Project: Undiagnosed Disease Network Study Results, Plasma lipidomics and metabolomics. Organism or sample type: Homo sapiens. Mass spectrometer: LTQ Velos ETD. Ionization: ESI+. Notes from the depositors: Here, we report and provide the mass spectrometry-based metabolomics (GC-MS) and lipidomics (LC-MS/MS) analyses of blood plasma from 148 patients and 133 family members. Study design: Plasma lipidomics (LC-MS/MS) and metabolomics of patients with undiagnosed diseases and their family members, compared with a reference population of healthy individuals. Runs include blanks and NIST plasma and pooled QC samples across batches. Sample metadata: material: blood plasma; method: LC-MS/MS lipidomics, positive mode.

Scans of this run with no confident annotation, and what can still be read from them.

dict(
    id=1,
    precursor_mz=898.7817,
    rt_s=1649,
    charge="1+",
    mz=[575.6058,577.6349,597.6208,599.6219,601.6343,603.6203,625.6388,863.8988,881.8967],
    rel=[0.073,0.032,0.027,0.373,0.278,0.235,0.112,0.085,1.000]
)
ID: Composition C57H104NO6+; not identified further. This scan alone may not settle the call. Much of the strong signal is not assigned to this ion.

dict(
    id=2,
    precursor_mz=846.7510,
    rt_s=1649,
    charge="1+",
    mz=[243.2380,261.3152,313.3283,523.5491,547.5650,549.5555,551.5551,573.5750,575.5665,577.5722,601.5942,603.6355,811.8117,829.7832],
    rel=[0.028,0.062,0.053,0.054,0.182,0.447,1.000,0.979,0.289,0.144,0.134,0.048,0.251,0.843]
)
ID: Likely formula C53H96O6 ([M+NH4]+, ion C53H100NO6+).

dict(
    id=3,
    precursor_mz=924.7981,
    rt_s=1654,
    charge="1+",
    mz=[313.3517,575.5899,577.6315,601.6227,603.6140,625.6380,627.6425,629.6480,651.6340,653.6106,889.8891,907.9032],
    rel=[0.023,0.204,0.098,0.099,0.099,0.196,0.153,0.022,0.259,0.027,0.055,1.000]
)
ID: Tentative composition C59H106NO6+. Much of the strong signal is not assigned to this ion.

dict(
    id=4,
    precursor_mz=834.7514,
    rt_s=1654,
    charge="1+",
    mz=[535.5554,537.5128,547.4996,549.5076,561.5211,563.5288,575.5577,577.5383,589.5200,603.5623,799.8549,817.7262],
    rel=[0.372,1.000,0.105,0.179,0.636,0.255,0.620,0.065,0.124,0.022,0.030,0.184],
    label=["","","","","C37H69O3+","","","","C38H69O4+","","","C52H97O6+ (loss of NH3)"]
)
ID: Tentative composition C52H100NO6+. This scan alone may not settle the call. (p = 0.79)

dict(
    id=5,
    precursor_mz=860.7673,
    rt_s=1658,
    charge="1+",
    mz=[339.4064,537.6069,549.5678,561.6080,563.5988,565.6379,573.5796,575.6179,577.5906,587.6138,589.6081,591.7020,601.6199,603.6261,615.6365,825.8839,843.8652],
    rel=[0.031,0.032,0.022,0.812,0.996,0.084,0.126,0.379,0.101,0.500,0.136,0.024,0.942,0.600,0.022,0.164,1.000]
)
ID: Tentative composition C54H102NO6+.

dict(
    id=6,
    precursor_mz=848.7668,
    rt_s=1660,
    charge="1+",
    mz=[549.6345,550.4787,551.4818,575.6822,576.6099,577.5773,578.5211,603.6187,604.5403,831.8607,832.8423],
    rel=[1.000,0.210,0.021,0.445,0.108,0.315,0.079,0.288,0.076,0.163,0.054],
    label=["C39H81+","","","","","","","","","",""]
)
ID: Tentative composition C53H102NO6+. (p = 0.73)

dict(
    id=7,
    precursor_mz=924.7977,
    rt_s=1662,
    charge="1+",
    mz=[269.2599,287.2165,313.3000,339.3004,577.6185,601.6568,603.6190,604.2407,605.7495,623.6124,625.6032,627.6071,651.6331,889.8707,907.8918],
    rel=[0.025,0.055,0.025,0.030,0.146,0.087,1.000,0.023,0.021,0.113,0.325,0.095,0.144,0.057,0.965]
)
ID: Tentative composition C59H106NO6+.

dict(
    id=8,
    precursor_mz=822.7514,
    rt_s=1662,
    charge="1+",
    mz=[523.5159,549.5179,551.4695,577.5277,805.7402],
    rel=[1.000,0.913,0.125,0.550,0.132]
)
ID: Tentative composition C51H100NO6+. This scan alone may not settle the call.
